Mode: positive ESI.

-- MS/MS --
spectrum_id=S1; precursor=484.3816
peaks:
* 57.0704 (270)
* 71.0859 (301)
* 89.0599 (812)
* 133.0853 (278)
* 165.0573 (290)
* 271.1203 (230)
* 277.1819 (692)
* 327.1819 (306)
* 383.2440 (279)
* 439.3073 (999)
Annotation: Composition C24H54NO8+; not identified further. Another ion of the same compound would help confirm this. Some main peaks are unassigned, so the spectrum may be mixed. Eluted at 20.0 min.

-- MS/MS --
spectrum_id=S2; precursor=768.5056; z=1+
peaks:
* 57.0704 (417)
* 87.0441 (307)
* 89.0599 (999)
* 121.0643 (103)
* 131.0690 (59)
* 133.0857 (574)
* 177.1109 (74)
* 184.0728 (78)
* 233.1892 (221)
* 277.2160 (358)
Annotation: By mass alone: 133.0857 C6H13O3+, 121.0643 C8H9O+, 89.0599 C4H9O2+, 87.0441 C4H7O2+, 57.0704 C4H9+. Possible markers: 133.0857 (polyethylene glycol unit), 89.0599 (polyethylene glycol unit). No formula scored well. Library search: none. Eluted at 19.9 min.

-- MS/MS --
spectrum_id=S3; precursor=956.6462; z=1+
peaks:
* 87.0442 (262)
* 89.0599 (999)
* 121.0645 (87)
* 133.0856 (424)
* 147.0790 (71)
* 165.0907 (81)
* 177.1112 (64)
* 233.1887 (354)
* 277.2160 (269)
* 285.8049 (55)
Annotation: By mass alone: 133.0856 C6H13O3+, 121.0645 C8H9O+, 89.0599 C4H9O2+, 87.0442 C4H7O2+. Possible markers: 133.0856 (polyethylene glycol unit), 89.0599 (polyethylene glycol unit). No formula scored well. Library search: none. Eluted at 19.6 min.

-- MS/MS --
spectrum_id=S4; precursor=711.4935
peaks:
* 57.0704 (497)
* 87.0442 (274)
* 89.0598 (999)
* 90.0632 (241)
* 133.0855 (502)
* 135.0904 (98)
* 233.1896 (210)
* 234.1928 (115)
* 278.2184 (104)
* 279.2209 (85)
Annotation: By mass alone: 133.0855 C6H13O3+, 89.0598 C4H9O2+, 87.0442 C4H7O2+, 57.0704 C4H9+. Possible markers: 133.0855 (polyethylene glycol unit), 89.0598 (polyethylene glycol unit). No formula scored well. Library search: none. Eluted at 20.0 min.

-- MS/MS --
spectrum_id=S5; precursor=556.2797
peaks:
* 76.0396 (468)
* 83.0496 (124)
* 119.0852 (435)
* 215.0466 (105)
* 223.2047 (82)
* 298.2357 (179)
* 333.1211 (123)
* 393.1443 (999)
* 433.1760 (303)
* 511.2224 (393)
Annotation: By mass alone: 119.0852 C9H11+, 83.0496 C5H7O+, 76.0396 C2H6NO2+. No formula scored well. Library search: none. Eluted at 19.6 min.

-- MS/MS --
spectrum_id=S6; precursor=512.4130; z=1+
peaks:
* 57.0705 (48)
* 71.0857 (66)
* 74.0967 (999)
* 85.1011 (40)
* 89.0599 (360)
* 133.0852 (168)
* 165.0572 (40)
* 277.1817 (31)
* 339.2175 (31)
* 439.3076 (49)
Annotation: Ion formula probably C26H58NO8+. Estimated probability 0.89. Eluted at 20.0 min.
Assigned peaks: 57.0705 C4H9+; 71.0857 C5H11+; 89.0599 C4H9O2+; 133.0852 C6H13O3+

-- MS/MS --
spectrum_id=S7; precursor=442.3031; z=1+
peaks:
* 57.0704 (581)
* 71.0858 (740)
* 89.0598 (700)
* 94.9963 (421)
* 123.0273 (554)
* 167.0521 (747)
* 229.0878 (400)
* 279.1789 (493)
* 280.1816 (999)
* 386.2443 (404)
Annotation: By mass alone: 89.0598 C4H9O2+, 71.0858 C5H11+, 57.0704 C4H9+. Possible markers: 89.0598 (polyethylene glycol unit). No formula scored well. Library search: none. Eluted at 19.9 min.

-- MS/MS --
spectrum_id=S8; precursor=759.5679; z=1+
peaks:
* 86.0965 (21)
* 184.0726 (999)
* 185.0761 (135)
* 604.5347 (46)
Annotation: Tentatively PE-NMe(18:1(9Z)/18:1(11Z)), CCCCCCC=CCCCCCCCCCC(=O)OC(COC(=O)CCCCCCCC=CCCCCCCCC)COP(=O)(O)OCCNC or a related isomer (C42H80NO8P, [M+H]+). Class: Glycerophospholipids. The selected precursor is its M+1 isotope peak. Estimated probability 0.52. Eluted at 19.9 min.

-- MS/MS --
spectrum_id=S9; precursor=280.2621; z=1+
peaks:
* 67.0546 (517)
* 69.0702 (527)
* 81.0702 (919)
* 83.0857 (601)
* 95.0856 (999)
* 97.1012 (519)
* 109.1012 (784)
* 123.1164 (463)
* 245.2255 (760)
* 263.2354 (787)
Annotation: Composition C18H34NO+; not identified further. Class: Fatty Acyls. Estimated probability 1.00. Eluted at 19.3 min.
Assigned peaks: 67.0546 C5H7+; 69.0702 C5H9+; 81.0702 C6H9+; 83.0857 C6H11+; 95.0856 C7H11+; 97.1012 C7H13+; 109.1012 C8H13+; 123.1164 C9H15+; 245.2255 C18H29+

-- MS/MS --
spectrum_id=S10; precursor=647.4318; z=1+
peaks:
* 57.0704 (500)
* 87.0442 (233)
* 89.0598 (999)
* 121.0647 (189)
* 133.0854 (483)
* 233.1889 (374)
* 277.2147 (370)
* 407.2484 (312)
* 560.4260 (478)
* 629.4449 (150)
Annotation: C34H63O11+; most likely C34H62O11 as [M+H]+. No structure assigned. Estimated probability 0.90. Eluted at 20.0 min.
Assigned peaks: 57.0704 C4H9+; 87.0442 C4H7O2+; 89.0598 C4H9O2+; 121.0647 C8H9O+; 133.0854 C6H13O3+; 233.1889 C16H25O+
Chance of each structure for C34H62O11 [M+H]+: Oxtoxynol-10, CC(C)(C)CC(C)(C)c1ccc(OCCOCCOCCOCCOCCOCCOCCOCCOCCOCCO)cc1, p=0.46; not listed, p=0.54

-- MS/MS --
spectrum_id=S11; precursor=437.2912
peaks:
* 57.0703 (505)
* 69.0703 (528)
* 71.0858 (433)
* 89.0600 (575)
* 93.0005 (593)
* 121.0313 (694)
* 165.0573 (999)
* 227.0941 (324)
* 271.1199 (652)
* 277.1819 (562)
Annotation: Ion formula probably C22H45O6S+. Estimated probability 0.52. Eluted at 19.9 min.
Assigned peaks: 57.0703 C4H9+; 69.0703 C5H9+; 71.0858 C5H11+; 93.0005 C2H5O2S+; 121.0313 C4H9O2S+; 165.0573 C6H13O3S+; 227.0941 C8H19O5S+; 271.1199 C10H23O6S+; 277.1819 C14H29O3S+

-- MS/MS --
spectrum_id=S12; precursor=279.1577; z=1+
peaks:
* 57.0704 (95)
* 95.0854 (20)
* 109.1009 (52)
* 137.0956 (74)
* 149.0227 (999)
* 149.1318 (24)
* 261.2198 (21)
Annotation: C16H23O4+; most likely C16H22O4 as [M+H]+. No structure assigned. Estimated probability 0.97. Eluted at 19.8 min.
Assigned peaks: 57.0704 C4H9+; 109.1009 C8H13+; 137.0956 C9H13O+; 149.0227 C8H5O3+
Chance of each structure for C16H22O4 [M+H]+: Dibutyl phthalate, CCCCOC(=O)c1ccccc1C(=O)OCCCC, p=0.30; Diisobutyl phthalate, CC(C)COC(=O)c1ccccc1C(=O)OCC(C)C, p=0.07; MEHP, CCCCC(CC)COC(=O)c1ccccc1C(=O)O, p=0.05; not listed, p=0.58

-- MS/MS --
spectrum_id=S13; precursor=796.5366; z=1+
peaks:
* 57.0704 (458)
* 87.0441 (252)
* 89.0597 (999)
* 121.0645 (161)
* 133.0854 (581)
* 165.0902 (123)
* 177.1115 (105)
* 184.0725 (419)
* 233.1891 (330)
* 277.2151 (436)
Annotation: By mass alone: 121.0645 C8H9O+, 89.0597 C4H9O2+, 87.0441 C4H7O2+, 57.0704 C4H9+. Possible markers: 89.0597 (polyethylene glycol unit). No formula scored well. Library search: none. Eluted at 19.7 min.

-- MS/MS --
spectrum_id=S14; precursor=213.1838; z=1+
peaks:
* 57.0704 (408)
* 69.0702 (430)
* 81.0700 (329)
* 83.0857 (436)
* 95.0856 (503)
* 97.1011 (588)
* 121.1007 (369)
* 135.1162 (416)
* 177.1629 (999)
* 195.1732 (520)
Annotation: Tentatively delta-Tridecalactone, CCCCCCCCC1CCCC(=O)O1 or a related isomer (C13H24O2, [M+H]+). Class: Lactones. Estimated probability 0.57. Eluted at 19.6 min.
Assigned peaks: 57.0704 C4H9+; 69.0702 C5H9+; 81.0700 C6H9+; 83.0857 C6H11+; 95.0856 C7H11+; 97.1011 C7H13+; 135.1162 C10H15+; 177.1629 C13H21+; 195.1732 C13H23O+

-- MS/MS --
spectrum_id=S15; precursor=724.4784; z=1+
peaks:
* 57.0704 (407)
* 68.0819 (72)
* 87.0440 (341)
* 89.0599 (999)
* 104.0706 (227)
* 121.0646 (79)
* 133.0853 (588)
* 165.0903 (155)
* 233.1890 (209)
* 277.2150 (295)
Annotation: By mass alone: 121.0646 C8H9O+, 104.0706 C4H10NO2+, 89.0599 C4H9O2+, 87.0440 C4H7O2+, 57.0704 C4H9+. Possible markers: 89.0599 (polyethylene glycol unit). No formula scored well. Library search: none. Eluted at 19.9 min.

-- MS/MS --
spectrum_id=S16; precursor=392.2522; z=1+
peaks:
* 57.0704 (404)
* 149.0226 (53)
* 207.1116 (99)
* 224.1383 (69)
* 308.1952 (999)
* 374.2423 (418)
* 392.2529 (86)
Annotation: C21H34N3O4+; most likely C21H33N3O4 as [M+H]+. No structure assigned. Eluted at 18.9 min.

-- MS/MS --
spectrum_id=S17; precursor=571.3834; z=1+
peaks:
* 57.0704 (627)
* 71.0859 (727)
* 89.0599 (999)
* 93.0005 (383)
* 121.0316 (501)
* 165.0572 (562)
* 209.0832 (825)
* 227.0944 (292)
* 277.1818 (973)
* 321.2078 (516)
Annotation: By mass alone: 89.0599 C4H9O2+, 71.0859 C5H11+, 57.0704 C4H9+. Possible markers: 89.0599 (polyethylene glycol unit). No formula scored well. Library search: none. Eluted at 19.7 min.

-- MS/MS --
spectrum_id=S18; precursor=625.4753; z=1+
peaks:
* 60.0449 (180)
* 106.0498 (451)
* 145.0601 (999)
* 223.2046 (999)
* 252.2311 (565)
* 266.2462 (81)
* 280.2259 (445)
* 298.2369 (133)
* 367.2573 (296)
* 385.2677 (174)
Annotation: C35H65N2O7+; most likely C35H64N2O7 as [M+H]+. No structure assigned. Class: Carboxylic acids and derivatives. Estimated probability 0.98. Eluted at 18.9 min.
Assigned peaks: 60.0449 C2H6NO+; 106.0498 C3H8NO3+; 145.0601 C5H9N2O3+; 223.2046 C15H27O+; 252.2311 C16H30NO+; 280.2259 C17H30NO2+; 298.2369 C17H32NO3+; 367.2573 C20H35N2O4+
Chance of each structure for C35H64N2O7 [M+H]+: CC(C)CCCCCCCC=CCCC(=O)OC(CCCCCCCCCC(C)C)CC(=O)NCC(=O)NC(CO)C(=O)O (in silico), p=0.06; CCCCCC=CCCCCCCCC(=O)OC(CCCCCCC)CCCCCCC(=O)NCC(=O)NC(CO)C(=O)O, p=0.05; not listed, p=0.89

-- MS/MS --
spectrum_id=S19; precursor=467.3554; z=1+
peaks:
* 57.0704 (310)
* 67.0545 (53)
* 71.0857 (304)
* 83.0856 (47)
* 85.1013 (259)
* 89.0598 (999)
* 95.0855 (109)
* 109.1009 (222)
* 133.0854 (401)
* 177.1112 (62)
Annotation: Tentatively CCCCCCCCCCOCCOCCOCCOCCOCCOCCOCCO or a related isomer (C24H50O8, [M+H]+). Estimated probability 0.55. Eluted at 20.0 min.
Assigned peaks: 57.0704 C4H9+; 67.0545 C5H7+; 71.0857 C5H11+; 83.0856 C6H11+; 85.1013 C6H13+; 89.0598 C4H9O2+; 95.0855 C7H11+; 109.1009 C8H13+; 133.0854 C6H13O3+; 177.1112 C8H17O4+
Chance of each structure for C24H50O8 [M+H]+: CCCCCCCCCCOCCOCCOCCOCCOCCOCCOCCO, p=0.55; not listed, p=0.45

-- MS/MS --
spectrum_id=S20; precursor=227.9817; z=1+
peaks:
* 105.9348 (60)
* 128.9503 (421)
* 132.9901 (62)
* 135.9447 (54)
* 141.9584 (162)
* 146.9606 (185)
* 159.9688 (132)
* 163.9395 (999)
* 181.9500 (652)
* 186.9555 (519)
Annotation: Likely inorganic or metal-containing ion. Estimated probability 0.80. Eluted at 19.7 min.

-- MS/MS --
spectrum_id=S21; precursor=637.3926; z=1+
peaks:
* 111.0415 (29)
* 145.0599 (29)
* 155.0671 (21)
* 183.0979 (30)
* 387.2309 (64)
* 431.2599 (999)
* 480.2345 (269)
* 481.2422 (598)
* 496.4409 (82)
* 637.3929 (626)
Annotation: C30H62NaO10S+; most likely C30H62O10S as [M+Na]+. No structure assigned. Another ion of the same compound would help confirm this. Estimated probability 0.75. Eluted at 19.1 min.
Assigned peaks: 431.2599 C20H40NaO8+; 481.2422 C20H42NaO9S+; 637.3929 precursor

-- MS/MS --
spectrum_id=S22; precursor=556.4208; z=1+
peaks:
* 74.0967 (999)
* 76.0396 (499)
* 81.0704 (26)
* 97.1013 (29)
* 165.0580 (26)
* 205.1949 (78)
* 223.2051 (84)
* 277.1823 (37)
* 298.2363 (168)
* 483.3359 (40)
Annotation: By mass alone: 76.0396 C2H6NO2+, 74.0967 C4H12N+. No formula scored well. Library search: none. Eluted at 19.7 min.

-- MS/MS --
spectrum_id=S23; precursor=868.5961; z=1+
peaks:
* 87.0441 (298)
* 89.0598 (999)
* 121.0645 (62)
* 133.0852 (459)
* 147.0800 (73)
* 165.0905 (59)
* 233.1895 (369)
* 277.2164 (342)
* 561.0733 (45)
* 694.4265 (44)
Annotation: Ion formula probably C44H86NO15+. Estimated probability 0.73. Eluted at 19.7 min.
Assigned peaks: 87.0441 C4H7O2+; 89.0598 C4H9O2+; 121.0645 C8H9O+; 133.0852 C6H13O3+; 147.0800 C10H11O+; 165.0905 C10H13O2+; 233.1895 C16H25O+; 277.2164 C18H29O2+

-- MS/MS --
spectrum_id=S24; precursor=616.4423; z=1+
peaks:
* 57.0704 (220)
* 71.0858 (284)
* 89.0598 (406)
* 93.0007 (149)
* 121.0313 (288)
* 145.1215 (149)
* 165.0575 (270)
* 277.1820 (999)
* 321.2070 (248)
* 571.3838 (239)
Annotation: By mass alone: 89.0598 C4H9O2+, 71.0858 C5H11+, 57.0704 C4H9+. Possible markers: 89.0598 (polyethylene glycol unit). No formula scored well. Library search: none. Eluted at 19.3 min.

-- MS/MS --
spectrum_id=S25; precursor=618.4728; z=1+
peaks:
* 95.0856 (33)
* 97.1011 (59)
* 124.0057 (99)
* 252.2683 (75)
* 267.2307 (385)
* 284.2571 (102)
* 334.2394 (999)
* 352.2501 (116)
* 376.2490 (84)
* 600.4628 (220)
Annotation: C34H68NO6S+; most likely C34H67NO6S as [M+H]+. No structure assigned. Estimated probability 0.93. Eluted at 19.6 min.
Assigned peaks: 97.1011 C7H13+; 124.0057 C2H6NO3S+; 252.2683 C17H34N+; 267.2307 C17H31O2+; 284.2571 C17H34NO2+; 334.2394 C17H36NO3S+; 352.2501 C17H38NO4S+; 600.4628 C34H66NO5S+
Chance of each structure for C34H67NO6S [M+H]+: CC(C)CCCCCCCCCCCC(=O)CC(=O)NC(CS(=O)(=O)O)C(O)CCCCCCCCCCCC(C)C (in silico), p=0.10; not listed, p=0.90

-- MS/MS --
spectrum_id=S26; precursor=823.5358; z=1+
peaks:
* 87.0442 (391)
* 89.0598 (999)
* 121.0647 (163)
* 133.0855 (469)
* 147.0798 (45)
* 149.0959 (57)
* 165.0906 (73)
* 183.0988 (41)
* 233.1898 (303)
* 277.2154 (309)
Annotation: C42H79O15+; most likely C42H78O15 as [M+H]+. No structure assigned. Estimated probability 0.84. Eluted at 19.7 min.
Assigned peaks: 87.0442 C4H7O2+; 89.0598 C4H9O2+; 121.0647 C8H9O+; 133.0855 C6H13O3+; 147.0798 C10H11O+; 149.0959 C10H13O+; 165.0906 C10H13O2+; 233.1898 C16H25O+; 277.2154 C18H29O2+
Chance of each structure for C42H78O15 [M+H]+: Triton X-100.14, CC(C)(C)CC(C)(C)c1ccc(OCCOCCOCCOCCOCCOCCOCCOCCOCCOCCOCCOCCOCCOCCO)cc1, p=0.33; CCCCCCCCc1ccc(OCCOCCOCCOCCOCCOCCOCCOCCOCCOCCOCCOCCOCCOCCO)cc1, p=0.27; not listed, p=0.40

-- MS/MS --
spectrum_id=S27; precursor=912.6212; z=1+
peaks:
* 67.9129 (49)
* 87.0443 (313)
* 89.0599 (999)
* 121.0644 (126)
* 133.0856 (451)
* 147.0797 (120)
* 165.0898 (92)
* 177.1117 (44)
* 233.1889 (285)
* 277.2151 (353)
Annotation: C46H90NO16+; most likely C46H86O16 as [M+NH4]+. No structure assigned. Estimated probability 0.83. Eluted at 19.6 min.
Assigned peaks: 87.0443 C4H7O2+; 89.0599 C4H9O2+; 121.0644 C8H9O+; 133.0856 C6H13O3+; 147.0797 C10H11O+; 165.0898 C10H13O2+; 177.1117 C8H17O4+; 233.1889 C16H25O+; 277.2151 C18H29O2+
Chance of each structure for C46H86O16 [M+NH4]+: CCCCCCCCCCc1ccc(OCCOCCOCCOCCOCCOCCOCCOCCOCCOCCOCCOCCOCCOCCOCCO)cc1 (in silico), p=0.07; CCOCCOCCOCCOCCOCCOCCOCCOCCOCCOCCOCCOCCOCCOCCOCCOc1ccc(C(C)(C)CC(C)(C)C)cc1 (in silico), p=0.06; CCCCCCCCc1ccc(OCCOCCOCCOCCOCCOCCOCCOCCOCCOCCOCCOCCOCCOCCOCCOCC)cc1 (in silico), p=0.04; not listed, p=0.83

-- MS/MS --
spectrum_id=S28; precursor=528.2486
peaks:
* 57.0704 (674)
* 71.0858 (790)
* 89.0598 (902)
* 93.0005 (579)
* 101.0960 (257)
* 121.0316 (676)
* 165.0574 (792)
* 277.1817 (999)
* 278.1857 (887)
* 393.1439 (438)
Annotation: Ion formula probably C29H39NO6P+. Another ion of the same compound would help confirm this. Estimated probability 0.71. Eluted at 19.6 min.
Assigned peaks: 57.0704 C4H9+; 71.0858 C5H11+; 101.0960 C6H13O+; 165.0574 C12H7N+•; 277.1817 C20H23N+•

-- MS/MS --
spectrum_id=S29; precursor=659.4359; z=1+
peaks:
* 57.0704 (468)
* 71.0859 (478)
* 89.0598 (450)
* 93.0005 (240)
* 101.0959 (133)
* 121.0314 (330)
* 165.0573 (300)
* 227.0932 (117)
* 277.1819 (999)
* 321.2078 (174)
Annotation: Ion formula probably C32H67O11S+. Estimated probability 0.51. Eluted at 19.0 min.
Assigned peaks: 57.0704 C4H9+; 71.0859 C5H11+; 89.0598 C4H9O2+; 93.0005 C2H5O2S+; 101.0959 C6H13O+; 121.0314 C4H9O2S+; 165.0573 C6H13O3S+; 277.1819 C14H29O3S+; 321.2078 C16H33O4S+

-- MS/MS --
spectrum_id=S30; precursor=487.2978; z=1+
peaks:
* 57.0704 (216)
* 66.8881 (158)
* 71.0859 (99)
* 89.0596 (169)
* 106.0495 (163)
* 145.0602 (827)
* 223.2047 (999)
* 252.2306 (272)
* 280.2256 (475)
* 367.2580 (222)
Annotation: C24H43N2O8+; most likely C24H42N2O8 as [M+H]+. No structure assigned. Estimated probability 0.78. Eluted at 19.7 min.
Assigned peaks: 57.0704 C4H9+; 71.0859 C5H11+; 89.0596 C4H9O2+; 106.0495 C3H8NO3+; 145.0602 C5H9N2O3+; 223.2047 C15H27O+; 367.2580 C20H35N2O4+

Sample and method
Sample origin: Polaribacter dokdonensis
Acquired on: Q Exactive Plus
Preparation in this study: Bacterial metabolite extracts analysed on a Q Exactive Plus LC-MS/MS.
Material: bacterial metabolite extract
Setting: Wadden Sea isolate
Project: microbeMASST submission MPI Bremen
